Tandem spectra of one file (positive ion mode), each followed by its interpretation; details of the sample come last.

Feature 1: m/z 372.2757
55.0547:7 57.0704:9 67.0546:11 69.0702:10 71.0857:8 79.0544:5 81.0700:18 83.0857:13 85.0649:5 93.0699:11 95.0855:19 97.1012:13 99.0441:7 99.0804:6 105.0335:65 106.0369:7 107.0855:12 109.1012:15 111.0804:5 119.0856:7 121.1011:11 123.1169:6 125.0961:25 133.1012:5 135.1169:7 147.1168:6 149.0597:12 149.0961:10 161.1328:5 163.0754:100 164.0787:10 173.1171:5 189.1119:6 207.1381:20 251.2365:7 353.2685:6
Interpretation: Ion formula probably C20H38NO5+. Retention 4.2 min.
Assigned peaks: 55.0547: C4H7+; 57.0704: C4H9+; 67.0546: C5H7+; 69.0702: C5H9+; 71.0857: C5H11+; 79.0544: C6H7+; 81.0700: C6H9+; 83.0857: C6H11+; 85.0649: C5H9O+; 93.0699: C7H9+; 95.0855: C7H11+; 97.1012: C7H13+; 99.0441: C5H7O2+; 99.0804: C6H11O+; 105.0335: C7H5O+; 107.0855: C8H11+; 109.1012: C8H13+; 111.0804: C7H11O+; 119.0856: C9H11+; 123.1169: C9H15+; 133.1012: C10H13+; 135.1169: C10H15+; 147.1168: C11H15+; 149.0597: C9H9O2+; 149.0961: C10H13O+; 161.1328: C12H17+; 163.0754: C10H11O2+; 173.1171: C9H17O3+ (C11H21NO2 lost); 189.1119: C9H17O4+ (C11H21NO lost); 251.2365: C17H31O+ (C3H7NO4 lost)

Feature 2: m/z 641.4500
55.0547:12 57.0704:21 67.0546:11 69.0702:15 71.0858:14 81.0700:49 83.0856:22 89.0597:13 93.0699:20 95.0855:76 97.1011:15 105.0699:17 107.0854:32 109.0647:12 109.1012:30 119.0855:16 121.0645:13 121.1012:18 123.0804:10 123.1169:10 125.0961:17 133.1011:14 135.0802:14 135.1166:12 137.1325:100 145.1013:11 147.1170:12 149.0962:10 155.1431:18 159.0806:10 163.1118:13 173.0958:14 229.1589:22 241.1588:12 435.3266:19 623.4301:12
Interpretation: Small ions: 147.1170 C11H15+, 145.1013 C11H13+, 137.1325 C10H17+, 135.1166 C10H15+, 133.1011 C10H13+, 123.1169 C9H15+, 119.0855 C9H11+, 109.1012 C8H13+, 107.0854 C8H11+, 105.0699 C8H9+, 97.1011 C7H13+, 95.0855 C7H11+, 93.0699 C7H9+, 89.0597 C4H9O2+, 83.0856 C6H11+, 81.0700 C6H9+, 71.0858 C5H11+, 69.0702 C5H9+, 67.0546 C5H7+, 57.0704 C4H9+, 55.0547 C4H7+. Retention 4.1 min.

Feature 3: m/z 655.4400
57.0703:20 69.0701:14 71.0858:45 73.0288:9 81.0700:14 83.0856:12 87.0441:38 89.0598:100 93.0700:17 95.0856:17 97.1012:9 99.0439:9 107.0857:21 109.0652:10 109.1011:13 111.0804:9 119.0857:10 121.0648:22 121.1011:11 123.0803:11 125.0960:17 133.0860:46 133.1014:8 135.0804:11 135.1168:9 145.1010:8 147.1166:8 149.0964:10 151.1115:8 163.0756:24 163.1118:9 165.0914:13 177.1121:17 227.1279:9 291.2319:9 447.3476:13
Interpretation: Candidate ion formulas, none certain: C36H63O10+, score 0.27. Small ions: 149.0964 C10H13O+, 147.1166 C11H15+, 145.1010 C11H13+, 135.1168 C10H15+, 133.1014 C10H13+, 119.0857 C9H11+, 109.1011 C8H13+, 109.0652 C7H9O+, 107.0857 C8H11+, 97.1012 C7H13+, 95.0856 C7H11+, 93.0700 C7H9+, 89.0598 C4H9O2+, 87.0441 C4H7O2+, 83.0856 C6H11+, 81.0700 C6H9+, 73.0288 C3H5O2+, 71.0858 C5H11+, 69.0701 C5H9+, 57.0703 C4H9+. Commonly read as 89.0598 (polyethylene glycol unit), though other structures fit. Retention 4.2 min.

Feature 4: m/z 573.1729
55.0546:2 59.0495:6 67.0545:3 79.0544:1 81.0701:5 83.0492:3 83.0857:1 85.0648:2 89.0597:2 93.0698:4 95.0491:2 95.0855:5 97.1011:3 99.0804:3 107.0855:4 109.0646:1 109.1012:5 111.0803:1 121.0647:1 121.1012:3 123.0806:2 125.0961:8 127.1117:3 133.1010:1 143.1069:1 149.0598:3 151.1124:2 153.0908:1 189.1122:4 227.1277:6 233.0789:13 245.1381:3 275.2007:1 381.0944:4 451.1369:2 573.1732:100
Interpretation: Likely formula C30H30O10 ([M+Na]+, ion C30H30NaO10+). This scan alone may not settle the call. Retention 4.2 min.
Structure candidates for C30H30O10 [M+Na]+, most likely first: 0.16 O=C(OCCOCCOC(=O)c1ccccc1C(=O)OCCOCCOC(=O)c1ccccc1)c1ccccc1 (in silico); 0.84 other
Assigned peaks: 55.0546: C4H7+; 59.0495: C3H7O+; 67.0545: C5H7+; 79.0544: C6H7+; 81.0701: C6H9+; 83.0492: C5H7O+; 83.0857: C6H11+; 85.0648: C5H9O+; 89.0597: C4H9O2+; 93.0698: C7H9+; 95.0491: C6H7O+; 95.0855: C7H11+; 97.1011: C7H13+; 99.0804: C6H11O+; 107.0855: C8H11+; 109.0646: C7H9O+; 109.1012: C8H13+; 111.0803: C7H11O+; 121.0647: C8H9O+; 127.1117: C8H15O+; 133.1010: C10H13+; 143.1069: C8H15O2+; 149.0598: C9H9O2+; 151.1124: C10H15O+; 153.0908: C9H13O2+; 189.1122: C9H17O4+; 227.1277: C12H19O4+; 233.0789: C11H14NaO4+; 245.1381: C12H21O5+; 381.0944: C19H18NaO7+ (C11H12O3 lost); 573.1732: C30H30NaO10+ precursor

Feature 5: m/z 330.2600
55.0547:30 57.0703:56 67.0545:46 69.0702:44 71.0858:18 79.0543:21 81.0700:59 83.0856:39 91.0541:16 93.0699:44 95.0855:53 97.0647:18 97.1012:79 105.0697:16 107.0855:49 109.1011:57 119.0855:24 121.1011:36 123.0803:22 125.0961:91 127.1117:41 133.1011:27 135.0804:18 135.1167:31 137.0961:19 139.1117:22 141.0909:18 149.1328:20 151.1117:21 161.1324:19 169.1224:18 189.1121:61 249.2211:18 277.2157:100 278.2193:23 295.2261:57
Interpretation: Ion formula probably C16H37NNaO4+. Another ion of the same compound would help confirm this. Retention 4.2 min.
Assigned peaks: 55.0547: C4H7+; 57.0703: C4H9+; 67.0545: C5H7+; 69.0702: C5H9+; 71.0858: C5H11+; 79.0543: C6H7+; 81.0700: C6H9+; 83.0856: C6H11+; 91.0541: C7H7+; 93.0699: C7H9+; 95.0855: C7H11+; 97.0647: C6H9O+; 97.1012: C7H13+; 105.0697: C8H9+; 107.0855: C8H11+; 109.1011: C8H13+; 119.0855: C9H11+; 127.1117: C8H15O+; 133.1011: C10H13+ (C6H24NNaO4 lost); 135.1167: C10H15+ (C6H22NNaO4 lost); 137.0961: C9H13O+ (C7H24NNaO3 lost); 139.1117: C9H15O+ (C7H22NNaO3 lost); 141.0909: C8H13O2+ (C8H24NNaO2 lost); 149.1328: C11H17+ (C5H20NNaO4 lost); 151.1117: C10H15O+ (C6H22NNaO3 lost); 161.1324: C12H17+ (C4H20NNaO4 lost); 169.1224: C10H17O2+ (C6H20NNaO2 lost)

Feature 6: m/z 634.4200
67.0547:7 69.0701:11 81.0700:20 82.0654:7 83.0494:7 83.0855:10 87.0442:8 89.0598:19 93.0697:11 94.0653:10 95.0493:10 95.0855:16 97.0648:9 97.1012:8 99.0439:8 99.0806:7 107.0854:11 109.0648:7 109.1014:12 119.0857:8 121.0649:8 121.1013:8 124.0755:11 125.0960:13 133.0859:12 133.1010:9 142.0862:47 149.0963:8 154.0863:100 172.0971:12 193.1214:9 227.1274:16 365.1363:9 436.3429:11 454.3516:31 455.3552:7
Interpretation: Small ions: 149.0963 C10H13O+, 133.1010 C10H13+, 119.0857 C9H11+, 109.1014 C8H13+, 107.0854 C8H11+, 97.1012 C7H13+, 95.0855 C7H11+, 94.0653 C6H8N+, 93.0697 C7H9+, 89.0598 C4H9O2+, 87.0442 C4H7O2+, 83.0855 C6H11+, 83.0494 C5H7O+, 82.0654 C5H8N+, 81.0700 C6H9+, 69.0701 C5H9+, 67.0547 C5H7+. Commonly read as 89.0598 (polyethylene glycol unit), though other structures fit. Retention 4.1 min.

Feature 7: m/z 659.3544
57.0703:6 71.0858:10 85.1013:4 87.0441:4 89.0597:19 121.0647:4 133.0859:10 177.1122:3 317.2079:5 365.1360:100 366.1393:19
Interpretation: Small ions: 89.0597 C4H9O2+, 71.0858 C5H11+, 57.0703 C4H9+. Commonly read as 89.0597 (polyethylene glycol unit), though other structures fit. Retention 4.2 min.

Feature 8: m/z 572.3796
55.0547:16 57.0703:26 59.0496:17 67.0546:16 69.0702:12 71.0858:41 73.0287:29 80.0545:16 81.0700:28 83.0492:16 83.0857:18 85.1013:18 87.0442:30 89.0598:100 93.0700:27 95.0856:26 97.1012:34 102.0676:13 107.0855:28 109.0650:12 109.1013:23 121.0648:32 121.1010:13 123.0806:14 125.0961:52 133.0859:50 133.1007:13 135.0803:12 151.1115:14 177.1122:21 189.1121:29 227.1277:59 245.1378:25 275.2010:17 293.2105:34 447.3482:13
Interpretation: Ion formula probably C30H54NO9+. This spectrum alone may not be enough to confirm it. Retention 4.2 min.
Assigned peaks: 55.0547: C4H7+; 57.0703: C4H9+; 59.0496: C3H7O+; 67.0546: C5H7+; 69.0702: C5H9+; 71.0858: C5H11+; 73.0287: C3H5O2+; 81.0700: C6H9+; 83.0492: C5H7O+; 83.0857: C6H11+; 85.1013: C6H13+; 87.0442: C4H7O2+; 89.0598: C4H9O2+; 93.0700: C7H9+; 95.0856: C7H11+; 97.1012: C7H13+; 107.0855: C8H11+; 109.0650: C7H9O+; 109.1013: C8H13+; 121.0648: C8H9O+; 133.0859: C6H13O3+; 133.1007: C10H13+; 151.1115: C10H15O+; 177.1122: C8H17O4+; 189.1121: C9H17O4+; 227.1277: C12H19O4+; 245.1378: C12H21O5+; 275.2010: C18H27O2+; 293.2105: C18H29O3+; 447.3482: C28H47O4+ (C2H7NO5 lost)

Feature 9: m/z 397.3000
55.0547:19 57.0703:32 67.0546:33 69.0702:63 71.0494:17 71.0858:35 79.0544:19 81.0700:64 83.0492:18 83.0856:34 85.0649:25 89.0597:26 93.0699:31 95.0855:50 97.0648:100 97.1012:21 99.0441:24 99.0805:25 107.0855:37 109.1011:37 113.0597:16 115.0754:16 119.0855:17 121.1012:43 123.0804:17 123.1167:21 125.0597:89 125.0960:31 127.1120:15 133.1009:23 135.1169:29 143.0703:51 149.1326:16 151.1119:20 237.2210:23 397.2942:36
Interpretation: Small ions: 151.1119 C10H15O+, 149.1326 C11H17+, 135.1169 C10H15+, 133.1009 C10H13+, 127.1120 C8H15O+, 123.1167 C9H15+, 119.0855 C9H11+, 109.1011 C8H13+, 107.0855 C8H11+, 97.1012 C7H13+, 95.0855 C7H11+, 93.0699 C7H9+, 89.0597 C4H9O2+, 83.0856 C6H11+, 81.0700 C6H9+, 79.0544 C6H7+, 71.0858 C5H11+, 71.0494 C4H7O+, 69.0702 C5H9+, 67.0546 C5H7+, 57.0703 C4H9+, 55.0547 C4H7+. Commonly read as 89.0597 (polyethylene glycol unit), though other structures fit. Retention 4.1 min.

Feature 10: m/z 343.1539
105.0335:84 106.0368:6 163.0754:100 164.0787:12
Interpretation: [M+H]+ of C20H22O5; best candidate, uncertain: Di(propylene glycol) dibenzoate, CC(COCC(C)OC(=O)c1ccccc1)OC(=O)c1ccccc1. Retention 4.1 min.
Structure candidates for C20H22O5 [M+H]+, most likely first: 0.61 Di(propylene glycol) dibenzoate, CC(COCC(C)OC(=O)c1ccccc1)OC(=O)c1ccccc1; 0.11 2-(2-benzoyloxypropoxy)propyl benzoate, CC(COC(=O)c1ccccc1)OCC(C)OC(=O)c1ccccc1; 0.10 3-(3-benzoyloxypropoxy)propyl benzoate, O=C(OCCCOCCCOC(=O)c1ccccc1)c1ccccc1; 0.09 2-(1-benzoyloxypropan-2-yloxy)propyl benzoate, CC(COC(=O)c1ccccc1)OC(C)COC(=O)c1ccccc1; 0.09 other
Assigned peaks: 105.0335: C7H5O+; 163.0754: C10H11O2+ (C10H12O3 lost)

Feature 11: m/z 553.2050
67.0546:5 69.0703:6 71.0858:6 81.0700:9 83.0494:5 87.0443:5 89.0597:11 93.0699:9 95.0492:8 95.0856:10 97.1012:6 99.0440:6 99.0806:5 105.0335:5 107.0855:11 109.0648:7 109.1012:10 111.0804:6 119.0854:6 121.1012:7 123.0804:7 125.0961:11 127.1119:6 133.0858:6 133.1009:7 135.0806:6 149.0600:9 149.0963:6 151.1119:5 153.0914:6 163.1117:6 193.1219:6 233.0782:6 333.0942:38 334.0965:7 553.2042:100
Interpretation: Ion formula probably C28H34NaO10+. This scan alone may not settle the call. Retention 4.2 min.
Assigned peaks: 67.0546: C5H7+; 69.0703: C5H9+; 71.0858: C5H11+; 81.0700: C6H9+; 83.0494: C5H7O+; 87.0443: C4H7O2+; 89.0597: C4H9O2+; 93.0699: C7H9+; 95.0492: C6H7O+; 95.0856: C7H11+; 97.1012: C7H13+; 99.0440: C5H7O2+; 99.0806: C6H11O+; 105.0335: C7H5O+; 107.0855: C8H11+; 109.0648: C7H9O+; 109.1012: C8H13+; 111.0804: C7H11O+; 119.0854: C9H11+; 127.1119: C8H15O+; 133.0858: C6H13O3+; 133.1009: C10H13+; 149.0600: C9H9O2+; 149.0963: C10H13O+; 151.1119: C10H15O+; 153.0914: C9H13O2+; 163.1117: C11H15O+; 193.1219: C12H17O2+; 233.0782: C11H14NaO4+; 333.0942: C15H18NaO7+; 553.2042: C28H34NaO10+ precursor

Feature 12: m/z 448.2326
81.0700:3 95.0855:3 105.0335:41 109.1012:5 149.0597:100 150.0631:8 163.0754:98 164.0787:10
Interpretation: Likely formula C24H30O7 ([M+NH4]+, ion C24H34NO7+). Retention 4.2 min.
Assigned peaks: 105.0335: C7H5O+; 109.1012: C8H13+; 149.0597: C9H9O2+; 163.0754: C10H11O2+

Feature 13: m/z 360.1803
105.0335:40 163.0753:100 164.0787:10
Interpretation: [M+NH4]+ of C20H22O5; best candidate, uncertain: Di(propylene glycol) dibenzoate, CC(COCC(C)OC(=O)c1ccccc1)OC(=O)c1ccccc1. Retention 4.1 min.
Structure candidates for C20H22O5 [M+NH4]+, most likely first: 0.63 Di(propylene glycol) dibenzoate, CC(COCC(C)OC(=O)c1ccccc1)OC(=O)c1ccccc1; 0.14 2-(2-benzoyloxypropoxy)propyl benzoate, CC(COC(=O)c1ccccc1)OCC(C)OC(=O)c1ccccc1; 0.06 2-(1-benzoyloxypropan-2-yloxy)propyl benzoate, CC(COC(=O)c1ccccc1)OC(C)COC(=O)c1ccccc1; 0.04 3-(3-benzoyloxypropoxy)propyl benzoate, O=C(OCCCOCCCOC(=O)c1ccccc1)c1ccccc1; 0.13 other
Assigned peaks: 105.0335: C7H5O+; 163.0753: C10H11O2+ (C10H15NO3 lost)

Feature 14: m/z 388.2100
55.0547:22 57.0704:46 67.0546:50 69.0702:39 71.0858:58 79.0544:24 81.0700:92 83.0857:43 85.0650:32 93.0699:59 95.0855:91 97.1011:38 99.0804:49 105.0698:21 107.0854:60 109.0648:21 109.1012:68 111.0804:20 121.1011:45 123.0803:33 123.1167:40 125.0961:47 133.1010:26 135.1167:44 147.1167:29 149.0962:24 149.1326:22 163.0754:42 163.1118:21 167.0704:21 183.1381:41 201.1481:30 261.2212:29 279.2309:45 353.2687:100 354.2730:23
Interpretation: The ion is C22H30NO5+. This scan alone may not settle the call. Retention 4.1 min.
Assigned peaks: 55.0547: C4H7+; 57.0704: C4H9+; 67.0546: C5H7+; 69.0702: C5H9+; 71.0858: C5H11+; 79.0544: C6H7+; 81.0700: C6H9+; 83.0857: C6H11+; 85.0650: C5H9O+; 93.0699: C7H9+; 95.0855: C7H11+; 97.1011: C7H13+; 99.0804: C6H11O+; 105.0698: C8H9+; 107.0854: C8H11+; 109.0648: C7H9O+; 109.1012: C8H13+; 111.0804: C7H11O+; 123.1167: C9H15+; 133.1010: C10H13+; 135.1167: C10H15+; 147.1167: C11H15+; 149.0962: C10H13O+; 149.1326: C11H17+; 163.0754: C10H11O2+; 163.1118: C11H15O+; 167.0704: C9H11O3+; 183.1381: C11H19O2+; 201.1481: C11H21O3+ (C11H9NO2 lost)

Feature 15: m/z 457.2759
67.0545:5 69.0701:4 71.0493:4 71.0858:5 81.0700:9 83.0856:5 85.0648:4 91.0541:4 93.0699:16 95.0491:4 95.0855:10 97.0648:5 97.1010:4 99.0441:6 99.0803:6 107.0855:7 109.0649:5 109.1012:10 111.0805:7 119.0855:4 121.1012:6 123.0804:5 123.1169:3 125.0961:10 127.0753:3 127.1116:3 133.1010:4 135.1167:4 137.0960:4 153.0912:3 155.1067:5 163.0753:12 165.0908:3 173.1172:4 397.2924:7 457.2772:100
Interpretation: [M+Na]+ of C22H42O8; a weak lead is Bis[2-(2-butoxyethoxy)ethyl] hexandioate, CCCCOCCOCCOC(=O)CCCCC(=O)OCCOCCOCCCC or something close to it. Another ion of the same compound would help confirm this. Retention 4.2 min.
Assigned peaks: 67.0545: C5H7+; 69.0701: C5H9+; 71.0493: C4H7O+; 71.0858: C5H11+; 81.0700: C6H9+; 83.0856: C6H11+; 85.0648: C5H9O+; 91.0541: C7H7+; 93.0699: C7H9+; 95.0491: C6H7O+; 95.0855: C7H11+; 97.0648: C6H9O+; 97.1010: C7H13+; 99.0441: C5H7O2+; 99.0803: C6H11O+; 107.0855: C8H11+; 109.0649: C7H9O+; 109.1012: C8H13+; 111.0805: C7H11O+; 119.0855: C9H11+; 123.1169: C9H15+; 127.0753: C7H11O2+; 127.1116: C8H15O+; 133.1010: C10H13+; 135.1167: C10H15+; 137.0960: C9H13O+; 153.0912: C9H13O2+; 155.1067: C9H15O2+; 163.0753: C10H11O2+; 165.0908: C10H13O2+; 173.1172: C9H17O3+; 457.2772: C22H42NaO8+ precursor

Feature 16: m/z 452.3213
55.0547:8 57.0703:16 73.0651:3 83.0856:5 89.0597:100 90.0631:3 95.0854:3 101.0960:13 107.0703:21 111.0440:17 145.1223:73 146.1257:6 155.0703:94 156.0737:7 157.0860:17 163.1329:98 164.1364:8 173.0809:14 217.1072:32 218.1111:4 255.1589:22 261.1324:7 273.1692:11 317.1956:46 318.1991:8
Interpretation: Likely Bis[2-(2-butoxyethoxy)ethyl] hexandioate, CCCCOCCOCCOC(=O)CCCCC(=O)OCCOCCOCCCC (C22H42O8, [M+NH4]+). Retention 4.2 min.
Structure candidates for C22H42O8 [M+NH4]+, most likely first: 0.70 Bis[2-(2-butoxyethoxy)ethyl] hexandioate, CCCCOCCOCCOC(=O)CCCCC(=O)OCCOCCOCCCC; 0.03 bis[2-(2-butoxyethoxy)ethyl] 2-propylpropanedioate, CCCCOCCOCCOC(=O)C(CCC)C(=O)OCCOCCOCCCC; 0.27 other
Assigned peaks: 55.0547: C4H7+; 57.0703: C4H9+; 83.0856: C6H11+; 89.0597: C4H9O2+; 101.0960: C6H13O+; 107.0703: C4H11O3+; 111.0440: C6H7O2+; 145.1223: C8H17O2+; 155.0703: C8H11O3+; 157.0860: C8H13O3+; 163.1329: C8H19O3+; 173.0809: C8H13O4+; 217.1072: C10H17O5+

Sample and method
Organism: Homo sapiens
Acquired on: Q Exactive
Material: oral cavity swab
Time: day 4
Extract: ethanol-water (9:1)
Method: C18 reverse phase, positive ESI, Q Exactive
Keywords: SEED, untargeted metabolomics, fecal
